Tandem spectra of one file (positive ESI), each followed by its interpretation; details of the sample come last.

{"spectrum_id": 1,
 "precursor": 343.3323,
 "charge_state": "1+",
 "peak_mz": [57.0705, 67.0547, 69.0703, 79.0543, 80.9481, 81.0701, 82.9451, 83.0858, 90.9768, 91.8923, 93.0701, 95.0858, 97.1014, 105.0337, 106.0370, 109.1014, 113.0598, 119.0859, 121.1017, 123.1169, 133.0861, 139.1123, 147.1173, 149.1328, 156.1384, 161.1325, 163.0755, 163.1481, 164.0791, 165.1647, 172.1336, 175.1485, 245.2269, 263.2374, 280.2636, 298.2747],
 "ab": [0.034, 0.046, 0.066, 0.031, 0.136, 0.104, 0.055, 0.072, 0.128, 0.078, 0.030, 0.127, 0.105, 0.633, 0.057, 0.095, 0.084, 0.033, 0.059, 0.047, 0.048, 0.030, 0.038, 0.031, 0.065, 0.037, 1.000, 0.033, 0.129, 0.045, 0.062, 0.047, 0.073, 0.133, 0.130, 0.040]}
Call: Best ion formula, uncertain: C20H43N2O2+. This ion alone may not settle the call. Observed at 5.7 min.

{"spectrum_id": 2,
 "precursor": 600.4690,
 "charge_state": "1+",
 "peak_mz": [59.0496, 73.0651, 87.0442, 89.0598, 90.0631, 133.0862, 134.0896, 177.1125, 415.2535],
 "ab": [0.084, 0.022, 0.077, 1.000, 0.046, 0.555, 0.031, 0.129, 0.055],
 "ion": ["C3H7O+", "", "C4H7O2+", "C4H9O2+", "", "C6H13O3+", "", "C8H17O4+", "C18H39O10+ (loss of C12H27N)"]}
Call: [M+NH4]+ of C30H62O10; probably Polidocanol, CCCCCCCCCCCCOCCOCCOCCOCCOCCOCCOCCOCCOCCO or a near isomer. Estimated probability 0.85. Observed at 5.9 min.
Candidates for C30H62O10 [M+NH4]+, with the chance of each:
  Polidocanol, CCCCCCCCCCCCOCCOCCOCCOCCOCCOCCOCCOCCOCCO 85%
  something else 15%

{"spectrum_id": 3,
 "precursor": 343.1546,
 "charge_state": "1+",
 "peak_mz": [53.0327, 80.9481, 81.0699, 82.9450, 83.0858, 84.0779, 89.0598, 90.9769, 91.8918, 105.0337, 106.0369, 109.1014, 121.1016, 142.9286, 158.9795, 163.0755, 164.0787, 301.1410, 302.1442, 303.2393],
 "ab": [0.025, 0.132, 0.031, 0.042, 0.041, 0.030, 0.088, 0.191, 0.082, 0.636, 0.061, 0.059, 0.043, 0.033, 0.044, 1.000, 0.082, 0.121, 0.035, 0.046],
 "ion": ["", "", "", "", "C6H11+", "", "", "", "", "C7H5O+", "", "C8H13+", "C9H13+", "", "", "C10H11O2+ (loss of C10H12O3)", "", "", "", ""]}
Call: Best ion formula, uncertain: C20H23O5+. This ion alone may not settle the call. Estimated probability 0.78. Observed at 5.8 min.

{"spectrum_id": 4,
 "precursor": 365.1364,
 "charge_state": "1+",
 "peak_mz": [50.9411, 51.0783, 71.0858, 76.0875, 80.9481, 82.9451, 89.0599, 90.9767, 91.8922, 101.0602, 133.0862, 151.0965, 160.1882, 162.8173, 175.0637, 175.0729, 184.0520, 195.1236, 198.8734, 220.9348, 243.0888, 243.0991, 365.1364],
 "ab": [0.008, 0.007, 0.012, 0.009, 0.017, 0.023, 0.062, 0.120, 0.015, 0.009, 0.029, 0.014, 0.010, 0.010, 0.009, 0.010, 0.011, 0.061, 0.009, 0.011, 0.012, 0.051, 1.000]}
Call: Best ion formula, uncertain: C20H22NaO5+. This ion alone may not settle the call. Observed at 5.7 min.

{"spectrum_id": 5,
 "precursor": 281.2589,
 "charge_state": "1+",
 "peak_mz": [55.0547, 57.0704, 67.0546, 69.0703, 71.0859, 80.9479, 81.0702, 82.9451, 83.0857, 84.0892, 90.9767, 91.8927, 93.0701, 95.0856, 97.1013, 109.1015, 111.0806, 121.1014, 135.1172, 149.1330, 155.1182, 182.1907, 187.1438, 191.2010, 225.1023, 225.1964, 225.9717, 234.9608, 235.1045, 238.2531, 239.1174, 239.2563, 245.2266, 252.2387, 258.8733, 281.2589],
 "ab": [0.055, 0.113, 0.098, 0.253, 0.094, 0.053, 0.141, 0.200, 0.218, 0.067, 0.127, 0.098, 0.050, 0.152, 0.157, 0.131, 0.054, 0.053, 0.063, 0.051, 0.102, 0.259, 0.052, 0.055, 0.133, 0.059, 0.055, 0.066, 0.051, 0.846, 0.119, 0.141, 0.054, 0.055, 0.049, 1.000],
 "ion": ["C4H7+", "C4H9+", "C5H7+", "C5H9+", "C5H11+", "", "C6H9+", "", "C6H11+ (loss of C11H22N2O)", "", "", "", "C7H9+ (loss of C10H24N2O)", "C7H11+ (loss of C10H22N2O)", "C7H13+ (loss of C10H20N2O)", "C8H13+ (loss of C9H20N2O)", "C7H11O+ (loss of C10H22N2)", "C9H13+ (loss of C8H20N2O)", "C10H15+ (loss of C7H18N2O)", "C11H17+ (loss of C6H16N2O)", "C8H15N2O+ (loss of C9H18)", "C12H24N+ (loss of C5H9NO)", "", "", "", "C13H25N2O+ (loss of C4H8)", "", "", "", "C16H32N+ (loss of HNCO)", "", "", "", "", "", "C17H33N2O+ precursor"]}
Call: Likely formula C17H32N2O ([M+H]+, ion C17H33N2O+). Estimated probability 0.77. Observed at 5.8 min.

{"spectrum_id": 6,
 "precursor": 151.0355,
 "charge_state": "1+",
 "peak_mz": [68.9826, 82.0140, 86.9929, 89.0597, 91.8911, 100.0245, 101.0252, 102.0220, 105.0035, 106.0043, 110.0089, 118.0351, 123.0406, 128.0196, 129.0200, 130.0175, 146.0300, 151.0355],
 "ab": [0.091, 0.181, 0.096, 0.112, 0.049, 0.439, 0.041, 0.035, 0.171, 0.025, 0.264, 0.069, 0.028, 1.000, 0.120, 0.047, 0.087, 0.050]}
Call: Likely magnesium adduct ion: MgC5H7N2O2+. Estimated probability 0.79. Observed at 5.7 min.

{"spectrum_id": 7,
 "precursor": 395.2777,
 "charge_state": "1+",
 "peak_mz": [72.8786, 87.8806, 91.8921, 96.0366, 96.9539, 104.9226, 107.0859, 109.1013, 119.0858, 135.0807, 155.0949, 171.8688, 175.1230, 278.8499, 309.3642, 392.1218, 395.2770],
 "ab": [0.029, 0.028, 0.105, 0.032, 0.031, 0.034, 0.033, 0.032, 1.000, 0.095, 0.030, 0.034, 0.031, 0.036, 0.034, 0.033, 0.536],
 "ion": ["", "", "", "", "", "", "", "", "C9H11+", "C9H11O+", "", "", "", "", "", "", "C21H40NaO5+ precursor"]}
Call: Likely formula C21H40O5 ([M+Na]+, ion C21H40NaO5+). This ion alone may not settle the call. Estimated probability 0.85. Observed at 5.6 min.

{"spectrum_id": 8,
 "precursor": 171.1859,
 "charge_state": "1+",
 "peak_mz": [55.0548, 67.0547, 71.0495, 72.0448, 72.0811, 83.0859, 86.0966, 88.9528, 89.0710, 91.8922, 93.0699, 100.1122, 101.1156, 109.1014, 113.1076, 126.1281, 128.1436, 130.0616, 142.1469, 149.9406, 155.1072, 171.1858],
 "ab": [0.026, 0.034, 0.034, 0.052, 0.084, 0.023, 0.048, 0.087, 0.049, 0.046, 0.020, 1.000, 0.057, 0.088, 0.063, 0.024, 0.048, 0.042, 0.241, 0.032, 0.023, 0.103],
 "ion": ["", "", "", "", "C4H10N+ (loss of C6H13N)", "", "C5H12N+ (loss of C5H11N)", "", "", "", "", "C6H14N+ (loss of C4H9N)", "", "", "C6H13N2+ (loss of C4H10)", "", "C8H18N+ (loss of C2H5N)", "", "", "", "", "C10H23N2+ precursor"]}
Call: Likely formula C10H22N2 ([M+H]+, ion C10H23N2+). Estimated probability 0.87. Observed at 5.7 min.
Candidates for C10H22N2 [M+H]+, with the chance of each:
  N,N,N',N'-tetraethylethene-1,2-diamine, CCN(C=CN(CC)CC)CC 17%
  something else 83%

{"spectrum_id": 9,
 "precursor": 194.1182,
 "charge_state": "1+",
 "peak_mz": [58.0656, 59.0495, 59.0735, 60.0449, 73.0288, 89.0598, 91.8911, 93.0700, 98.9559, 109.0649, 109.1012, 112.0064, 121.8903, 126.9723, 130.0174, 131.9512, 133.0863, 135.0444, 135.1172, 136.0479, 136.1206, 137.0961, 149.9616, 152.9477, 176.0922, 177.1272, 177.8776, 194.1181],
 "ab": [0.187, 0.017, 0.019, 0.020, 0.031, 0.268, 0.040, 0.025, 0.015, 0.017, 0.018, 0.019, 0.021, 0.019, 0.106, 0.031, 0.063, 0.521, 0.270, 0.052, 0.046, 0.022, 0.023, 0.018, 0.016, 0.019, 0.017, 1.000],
 "ion": ["C3H8N+ (loss of C8H8O2)", "", "", "", "C3H5O2+ (loss of C8H11N)", "", "", "C7H9+ (loss of C4H7NO2)", "", "", "", "", "", "", "", "", "", "C8H7O2+ (loss of C3H9N)", "C10H15+ (loss of CHNO2)", "", "", "C9H13O+ (loss of C2H3NO)", "", "", "", "", "", "C11H16NO2+ precursor"]}
Call: Best ion formula, uncertain: C11H16NO2+. Estimated probability 0.80. Observed at 5.6 min.
Candidates, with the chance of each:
  (3-carboxyphenyl)methyl-trimethylazanium, C[N+](C)(C)Cc1cccc(C(=O)O)c1 as [M]+ 30%
  (4-carboxyphenyl)methyl-trimethylazanium, C[N+](C)(C)Cc1ccc(C(=O)O)cc1 as [M]+ 17%
  1,3-Benzodioxolylbutanamine, CCC(N)Cc1ccc2c(c1)OCO2 as [M+H]+ 7%
  something else 46%

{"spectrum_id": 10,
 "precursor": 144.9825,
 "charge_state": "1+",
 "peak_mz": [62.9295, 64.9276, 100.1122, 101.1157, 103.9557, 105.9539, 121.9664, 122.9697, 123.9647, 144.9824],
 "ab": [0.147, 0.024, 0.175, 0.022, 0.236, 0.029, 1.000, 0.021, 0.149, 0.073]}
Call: Likely inorganic or metal-containing ion. Estimated probability 0.80. Observed at 5.9 min.

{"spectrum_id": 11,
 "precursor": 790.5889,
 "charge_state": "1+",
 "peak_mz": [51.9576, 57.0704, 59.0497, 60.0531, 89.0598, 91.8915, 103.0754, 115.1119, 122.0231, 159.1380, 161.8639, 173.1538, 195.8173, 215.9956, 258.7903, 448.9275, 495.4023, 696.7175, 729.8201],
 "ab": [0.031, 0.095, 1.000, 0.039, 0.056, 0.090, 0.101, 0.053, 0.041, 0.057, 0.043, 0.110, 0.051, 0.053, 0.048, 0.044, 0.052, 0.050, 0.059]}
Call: By mass alone: 173.1538 C10H21O2+, 159.1380 C9H19O2+, 115.1119 C7H15O+, 103.0754 C5H11O2+, 89.0598 C4H9O2+, 59.0497 C3H7O+, 57.0704 C4H9+. No formula scored well. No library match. Observed at 5.6 min.

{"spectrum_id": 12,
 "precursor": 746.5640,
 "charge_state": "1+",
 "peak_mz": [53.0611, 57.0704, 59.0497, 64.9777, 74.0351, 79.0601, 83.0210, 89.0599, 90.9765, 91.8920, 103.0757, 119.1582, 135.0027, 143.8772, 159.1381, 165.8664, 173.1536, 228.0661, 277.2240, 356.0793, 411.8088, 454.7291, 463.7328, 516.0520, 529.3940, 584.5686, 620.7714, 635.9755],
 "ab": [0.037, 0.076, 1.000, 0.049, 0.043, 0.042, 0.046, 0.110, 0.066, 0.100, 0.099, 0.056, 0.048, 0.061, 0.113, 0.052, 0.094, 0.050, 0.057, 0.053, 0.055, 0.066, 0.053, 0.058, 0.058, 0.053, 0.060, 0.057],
 "ion": ["", "C4H9+", "C3H7O+", "", "", "", "", "C4H9O2+", "", "", "C5H11O2+", "", "", "", "C9H19O2+", "", "C10H21O2+", "C13H10NO3+", "", "", "", "", "", "", "", "", "", ""]}
Call: Likely formula C37H76O13 ([M+NH4]+, ion C37H80NO13+). Estimated probability 0.75. Observed at 5.6 min.
Candidates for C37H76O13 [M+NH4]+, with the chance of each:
  CCCCCCCOCCOCCOCCOCCOCCOCCOCCOCCOCCOCCOCCOCCOCCCCCC 14%
  CCCCCCCCOCCOCCOCCOCCOCCOCCOCCOCCOCCOCCOCCOCCOCCCCC 12%
  CCCCCCCCCCOCCOCCOCCOCCOCCOCCOCCOCCOCCOCCOCCOCCOC(C)C 6%
  CCCCCCCCCCCCOCCOCCOCCOCCOCCOCCOCCOCCOCCOCCOCCOCCOC 6%
  something else 62%

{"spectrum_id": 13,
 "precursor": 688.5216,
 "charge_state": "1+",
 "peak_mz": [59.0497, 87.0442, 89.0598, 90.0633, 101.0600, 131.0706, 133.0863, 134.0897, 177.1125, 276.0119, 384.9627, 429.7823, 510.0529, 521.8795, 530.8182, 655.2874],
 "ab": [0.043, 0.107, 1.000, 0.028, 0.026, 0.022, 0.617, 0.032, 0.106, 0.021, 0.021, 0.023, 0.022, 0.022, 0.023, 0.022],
 "ion": ["C3H7O+", "C4H7O2+", "C4H9O2+", "", "", "", "C6H13O3+", "", "C8H17O4+", "", "", "", "", "", "", ""]}
Call: Likely formula C34H70O12 ([M+NH4]+, ion C34H74NO12+). Estimated probability 0.86. Observed at 5.8 min.
Candidates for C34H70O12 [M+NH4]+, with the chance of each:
  CCCCCCCCCCCCOCCOCCOCCOCCOCCOCCOCCOCCOCCOCCOCCO 36%
  CCCCCCCCCCC(C)OCCOCCOCCOCCOCCOCCOCCOCCOCCOCCOCCO (in silico) 4%
  something else 60%

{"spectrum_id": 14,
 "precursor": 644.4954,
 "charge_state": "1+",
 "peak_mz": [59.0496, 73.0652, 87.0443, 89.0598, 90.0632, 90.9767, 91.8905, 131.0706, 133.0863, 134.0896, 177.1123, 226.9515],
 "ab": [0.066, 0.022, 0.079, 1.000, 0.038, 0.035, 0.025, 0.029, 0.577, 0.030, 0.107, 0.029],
 "ion": ["C3H7O+", "", "C4H7O2+", "C4H9O2+", "", "", "", "", "C6H13O3+", "", "C8H17O4+", ""]}
Call: Tentatively CCCCCCCCCCCCOCCOCCOCCOCCOCCOCCOCCOCCOCCOCCO or a related isomer (C32H66O11, [M+NH4]+). Estimated probability 0.66. Observed at 5.9 min.
Candidates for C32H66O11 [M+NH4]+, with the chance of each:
  CCCCCCCCCCCCOCCOCCOCCOCCOCCOCCOCCOCCOCCOCCO 66%
  something else 34%

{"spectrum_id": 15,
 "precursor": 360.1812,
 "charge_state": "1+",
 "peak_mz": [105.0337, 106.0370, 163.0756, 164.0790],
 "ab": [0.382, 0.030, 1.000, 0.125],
 "ion": ["C7H5O+", "", "C10H11O2+ (loss of C10H15NO3)", ""]}
Call: [M+NH4]+ of C20H22O5; best candidate, uncertain: Di(propylene glycol) dibenzoate, CC(COCC(C)OC(=O)c1ccccc1)OC(=O)c1ccccc1. Likely class: Benzene and substituted derivatives. Estimated probability 0.55. Observed at 5.6 min.
Candidates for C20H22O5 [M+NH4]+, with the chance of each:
  Di(propylene glycol) dibenzoate, CC(COCC(C)OC(=O)c1ccccc1)OC(=O)c1ccccc1 55%
  2-(2-benzoyloxypropoxy)propyl benzoate, CC(COC(=O)c1ccccc1)OCC(C)OC(=O)c1ccccc1 14%
  2-(1-benzoyloxypropan-2-yloxy)propyl benzoate, CC(COC(=O)c1ccccc1)OC(C)COC(=O)c1ccccc1 6%
  3-(3-benzoyloxypropoxy)propyl benzoate, O=C(OCCCOCCCOC(=O)c1ccccc1)c1ccccc1 4%
  something else 21%

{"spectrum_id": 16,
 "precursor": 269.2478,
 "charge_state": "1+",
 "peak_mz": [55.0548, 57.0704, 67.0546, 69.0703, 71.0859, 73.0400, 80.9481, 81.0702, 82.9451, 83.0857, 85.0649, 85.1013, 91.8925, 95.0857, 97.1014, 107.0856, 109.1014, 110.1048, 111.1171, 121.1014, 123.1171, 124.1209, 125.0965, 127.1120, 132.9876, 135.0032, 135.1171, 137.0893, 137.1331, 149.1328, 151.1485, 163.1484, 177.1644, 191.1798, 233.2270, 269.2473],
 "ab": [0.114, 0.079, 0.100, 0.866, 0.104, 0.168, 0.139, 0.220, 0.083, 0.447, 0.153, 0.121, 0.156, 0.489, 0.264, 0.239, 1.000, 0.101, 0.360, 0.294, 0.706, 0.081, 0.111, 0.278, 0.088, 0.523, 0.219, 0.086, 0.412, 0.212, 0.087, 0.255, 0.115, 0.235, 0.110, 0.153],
 "ion": ["C4H7+", "C4H9+", "C5H7+", "C5H9+", "C5H11+ (loss of C12H22O2)", "", "", "C6H9+ (loss of C11H24O2)", "", "C6H11+ (loss of C11H22O2)", "C5H9O+ (loss of C12H24O)", "C6H13+ (loss of C11H20O2)", "", "C7H11+ (loss of C10H22O2)", "C7H13+ (loss of C10H20O2)", "C8H11+ (loss of C9H22O2)", "C8H13+ (loss of C9H20O2)", "", "C8H15+ (loss of C9H18O2)", "C9H13+ (loss of C8H20O2)", "C9H15+ (loss of C8H18O2)", "", "C8H13O+ (loss of C9H20O)", "C8H15O+ (loss of C9H18O)", "", "", "C10H15+ (loss of C7H18O2)", "", "C10H17+ (loss of C7H16O2)", "", "C11H19+ (loss of C6H14O2)", "", "", "C14H23+ (loss of C3H10O2)", "C17H29+ (loss of 2 H2O)", "C17H33O2+ precursor"]}
Call: Likely formula C17H32O2 ([M+H]+, ion C17H33O2+). Estimated probability 0.85. Observed at 5.7 min.
Candidates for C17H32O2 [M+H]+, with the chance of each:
  CC(O)CC1C(C)(O)CCC2C(C)(C)CCCC21C 16%
  something else 84%

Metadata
Sample origin: Homo sapiens
Acquired on: Q Exactive
Material: serum
Study: U19 T1000 Serum Untargeted Metabolomics
Tags: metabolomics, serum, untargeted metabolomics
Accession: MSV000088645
